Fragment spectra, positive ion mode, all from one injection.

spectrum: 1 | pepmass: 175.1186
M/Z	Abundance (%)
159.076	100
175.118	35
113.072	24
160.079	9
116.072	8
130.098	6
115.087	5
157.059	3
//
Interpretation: Ion formula C6H15N4O2+; adduct and structure open. This scan alone may not settle the call. Some main peaks are unassigned, so the spectrum may be mixed. Retention 16 s.

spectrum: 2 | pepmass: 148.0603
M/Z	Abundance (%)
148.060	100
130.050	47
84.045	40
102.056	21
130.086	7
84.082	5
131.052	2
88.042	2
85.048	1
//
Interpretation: Likely glutamic acid, NC(CCC(=O)O)C(=O)O (C5H9NO4, [M+H]+). Likely class: Carboxylic acids and derivatives. This scan alone may not settle the call. Estimated probability 0.87. Retention 17 s.
Chance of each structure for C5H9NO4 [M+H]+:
- glutamic acid, NC(CCC(=O)O)C(=O)O 0.87
- none of these 0.13
Peak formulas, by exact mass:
- m/z 148.060 precursor
- m/z 130.050 C5H8NO3+ (loss of H2O)
- m/z 102.056 C4H8NO2+ (loss of CH2O2)
- m/z 84.045 C4H6NO+ (loss of CH2O2 + H2O)

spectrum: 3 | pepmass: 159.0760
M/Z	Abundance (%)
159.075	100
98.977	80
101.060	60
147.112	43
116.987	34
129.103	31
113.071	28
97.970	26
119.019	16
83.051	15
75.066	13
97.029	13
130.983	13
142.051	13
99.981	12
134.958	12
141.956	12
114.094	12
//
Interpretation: Neutral losses: CH2O2 to 113.071. By mass alone: 113.071 C5H9N2O+, 101.060 C5H9O2+. Retention 20 s.

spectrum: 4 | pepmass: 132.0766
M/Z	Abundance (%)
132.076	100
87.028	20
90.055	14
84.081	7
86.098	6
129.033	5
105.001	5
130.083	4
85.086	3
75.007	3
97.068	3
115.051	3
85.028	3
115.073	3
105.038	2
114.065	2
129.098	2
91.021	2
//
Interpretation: Tentative composition C4H10N3O2+. Retention 21 s.

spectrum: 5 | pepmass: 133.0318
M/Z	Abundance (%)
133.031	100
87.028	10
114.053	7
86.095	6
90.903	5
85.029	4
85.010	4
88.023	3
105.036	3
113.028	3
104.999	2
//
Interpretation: Neutral losses: CO to 105.036, C2H4 to 104.999, CH4S to 85.029. By mass alone: 85.029 C4H5O2+. Retention 22 s.

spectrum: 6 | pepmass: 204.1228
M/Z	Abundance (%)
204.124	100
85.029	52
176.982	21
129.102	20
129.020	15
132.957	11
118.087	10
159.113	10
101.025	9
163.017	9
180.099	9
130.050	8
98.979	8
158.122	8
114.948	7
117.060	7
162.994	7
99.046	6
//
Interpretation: Tentative composition C9H18NO4+. Retention 22 s.

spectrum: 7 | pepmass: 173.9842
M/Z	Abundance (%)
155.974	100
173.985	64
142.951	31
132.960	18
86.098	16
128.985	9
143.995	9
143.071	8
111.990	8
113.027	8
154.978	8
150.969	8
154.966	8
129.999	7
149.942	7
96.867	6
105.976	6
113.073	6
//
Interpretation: Reads as inorganic or metal-containing ion. This scan alone may not settle the call. Estimated probability 0.78. Retention 24 s.

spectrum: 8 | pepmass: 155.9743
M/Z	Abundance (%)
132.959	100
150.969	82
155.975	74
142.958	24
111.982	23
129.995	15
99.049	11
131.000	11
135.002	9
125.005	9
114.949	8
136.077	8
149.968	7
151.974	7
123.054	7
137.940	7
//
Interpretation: Reads as inorganic or metal-containing ion. Estimated probability 0.80. Retention 25 s.

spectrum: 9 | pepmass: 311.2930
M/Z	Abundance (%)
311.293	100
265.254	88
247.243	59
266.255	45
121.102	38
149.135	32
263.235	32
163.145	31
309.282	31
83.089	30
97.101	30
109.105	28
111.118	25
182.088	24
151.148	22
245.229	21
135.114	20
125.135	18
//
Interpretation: Likely the lipid FA 18:1 ethyl ester (C20H38O2, [M+H]+). Retention 27 s.

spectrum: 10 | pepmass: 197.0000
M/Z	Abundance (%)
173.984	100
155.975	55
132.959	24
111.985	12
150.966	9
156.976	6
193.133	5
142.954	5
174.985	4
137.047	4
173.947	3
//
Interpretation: Reads as inorganic or metal-containing ion. Estimated probability 0.80. Retention 29 s.

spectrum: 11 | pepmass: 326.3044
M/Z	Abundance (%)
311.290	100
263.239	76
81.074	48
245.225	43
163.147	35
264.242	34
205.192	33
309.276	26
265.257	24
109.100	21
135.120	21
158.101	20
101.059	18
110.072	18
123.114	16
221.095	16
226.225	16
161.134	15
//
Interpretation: Tentative composition C20H40NO2+. Some main peaks are unassigned, so the spectrum may be mixed. Retention 29 s.

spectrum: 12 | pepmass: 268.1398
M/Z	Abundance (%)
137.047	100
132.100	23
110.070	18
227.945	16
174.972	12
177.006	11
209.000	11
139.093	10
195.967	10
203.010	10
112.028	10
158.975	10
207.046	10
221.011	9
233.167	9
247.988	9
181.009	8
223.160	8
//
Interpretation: C11H18N5O3+; most likely C11H17N5O3 as [M+H]+. No structure assigned. Likely class: Carboxylic acids and derivatives. This scan alone may not settle the call. Estimated probability 0.84. Retention 30 s.
Peak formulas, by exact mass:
- m/z 137.047 C7H7NO2+•
- m/z 110.070 C5H8N3+ (loss of C6H10N2O3)

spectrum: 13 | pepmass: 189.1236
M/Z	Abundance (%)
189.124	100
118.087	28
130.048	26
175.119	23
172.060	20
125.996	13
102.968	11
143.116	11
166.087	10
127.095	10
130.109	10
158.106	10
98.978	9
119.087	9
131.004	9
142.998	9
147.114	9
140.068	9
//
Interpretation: C8H17N2O3+; most likely C8H16N2O3 as [M+H]+. No structure assigned. Retention 31 s.

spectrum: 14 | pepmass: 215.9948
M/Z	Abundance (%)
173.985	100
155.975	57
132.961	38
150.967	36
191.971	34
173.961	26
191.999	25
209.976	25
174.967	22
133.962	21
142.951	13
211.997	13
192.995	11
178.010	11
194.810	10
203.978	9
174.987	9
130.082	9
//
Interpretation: Reads as inorganic or metal-containing ion. Estimated probability 0.65. Retention 38 s.

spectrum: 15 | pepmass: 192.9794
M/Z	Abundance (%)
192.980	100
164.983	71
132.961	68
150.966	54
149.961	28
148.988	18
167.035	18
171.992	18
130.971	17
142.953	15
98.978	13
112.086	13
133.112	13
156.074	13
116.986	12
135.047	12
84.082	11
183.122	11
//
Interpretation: Reads as inorganic or metal-containing ion. Estimated probability 0.65. Retention 40 s.

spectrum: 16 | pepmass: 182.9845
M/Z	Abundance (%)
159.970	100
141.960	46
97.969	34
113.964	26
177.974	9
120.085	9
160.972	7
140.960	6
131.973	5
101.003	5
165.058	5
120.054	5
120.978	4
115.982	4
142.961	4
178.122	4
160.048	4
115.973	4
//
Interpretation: Reads as inorganic or metal-containing ion. Estimated probability 0.80. Retention 43 s.

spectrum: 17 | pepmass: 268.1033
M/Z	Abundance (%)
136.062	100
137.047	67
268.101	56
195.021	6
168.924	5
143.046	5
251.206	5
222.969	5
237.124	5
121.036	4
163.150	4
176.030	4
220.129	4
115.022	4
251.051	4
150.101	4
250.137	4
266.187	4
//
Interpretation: Neutral losses: C5H8O4 to 136.062. Retention 47 s.

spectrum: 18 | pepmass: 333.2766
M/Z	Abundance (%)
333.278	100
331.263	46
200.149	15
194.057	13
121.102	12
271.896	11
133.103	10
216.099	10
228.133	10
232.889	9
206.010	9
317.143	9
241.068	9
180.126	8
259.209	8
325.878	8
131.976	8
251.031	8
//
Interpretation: Tentative composition C22H37O2+. This scan alone may not settle the call. Retention 51 s.

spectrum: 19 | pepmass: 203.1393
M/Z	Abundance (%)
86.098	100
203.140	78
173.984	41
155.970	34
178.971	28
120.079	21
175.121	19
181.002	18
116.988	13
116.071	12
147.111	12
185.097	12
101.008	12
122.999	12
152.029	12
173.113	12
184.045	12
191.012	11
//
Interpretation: Ion formula C9H19N2O3+; adduct and structure open. This scan alone may not settle the call. Retention 52 s.

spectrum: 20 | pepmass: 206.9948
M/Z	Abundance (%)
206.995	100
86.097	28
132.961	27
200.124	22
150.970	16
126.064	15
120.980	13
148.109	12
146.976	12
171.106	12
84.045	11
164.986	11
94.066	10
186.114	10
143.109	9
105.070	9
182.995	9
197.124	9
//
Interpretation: No confident match or formula. Retention 53 s.

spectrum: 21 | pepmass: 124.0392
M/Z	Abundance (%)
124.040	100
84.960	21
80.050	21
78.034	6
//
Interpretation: Ion formula C6H6NO2+; adduct and structure open. Likely class: Pyridines and derivatives. Estimated probability 1.00. Retention 54 s.
Peak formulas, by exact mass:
- m/z 124.040 precursor
- m/z 80.050 C5H6N+ (loss of CO2)
- m/z 78.034 C5H4N+ (loss of CH2O2)

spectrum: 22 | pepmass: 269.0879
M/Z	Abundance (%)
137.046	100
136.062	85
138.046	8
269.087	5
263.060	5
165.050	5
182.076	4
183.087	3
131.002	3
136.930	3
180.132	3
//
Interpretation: Likely Inosine, O=c1nc[nH]c2c1ncn2C1OC(CO)C(O)C1O (C10H12N4O5, [M+H]+). Estimated probability 0.87. Retention 55 s.
Chance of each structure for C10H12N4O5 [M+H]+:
- Inosine, O=c1nc[nH]c2c1ncn2C1OC(CO)C(O)C1O 0.87
- none of these 0.13
Peak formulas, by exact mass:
- m/z 269.087 precursor
- m/z 165.050 C4H9N2O5+ (loss of C6H4N2)
- m/z 137.046 C5H5N4O+ (loss of C5H8O4)
- m/z 136.062 C7H8N2O+•

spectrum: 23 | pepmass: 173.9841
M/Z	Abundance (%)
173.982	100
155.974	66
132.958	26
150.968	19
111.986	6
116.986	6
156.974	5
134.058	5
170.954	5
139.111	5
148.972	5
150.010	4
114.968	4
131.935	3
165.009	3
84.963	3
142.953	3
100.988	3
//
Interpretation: Reads as inorganic or metal-containing ion. Estimated probability 0.80. Retention 58 s.

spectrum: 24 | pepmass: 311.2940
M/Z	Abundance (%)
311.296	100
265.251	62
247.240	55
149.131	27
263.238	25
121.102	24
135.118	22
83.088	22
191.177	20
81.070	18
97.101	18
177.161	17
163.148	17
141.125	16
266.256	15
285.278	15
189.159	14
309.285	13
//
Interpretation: C20H39O2+; most likely C20H38O2 as [M+H]+. No structure assigned. Retention 59 s.

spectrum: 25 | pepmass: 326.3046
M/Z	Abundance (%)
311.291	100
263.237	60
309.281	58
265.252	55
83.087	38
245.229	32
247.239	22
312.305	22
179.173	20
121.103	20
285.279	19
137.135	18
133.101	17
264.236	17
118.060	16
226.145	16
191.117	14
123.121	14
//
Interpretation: Ion formula C20H40NO2+; adduct and structure open. Some main peaks are unassigned, so the spectrum may be mixed. Retention 59 s.

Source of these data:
Sample origin: Mus musculus
Mass spectrometer: maXis
Preparation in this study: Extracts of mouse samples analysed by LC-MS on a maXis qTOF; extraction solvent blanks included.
Model: MUP-uPA
Genotype: wild type
Project: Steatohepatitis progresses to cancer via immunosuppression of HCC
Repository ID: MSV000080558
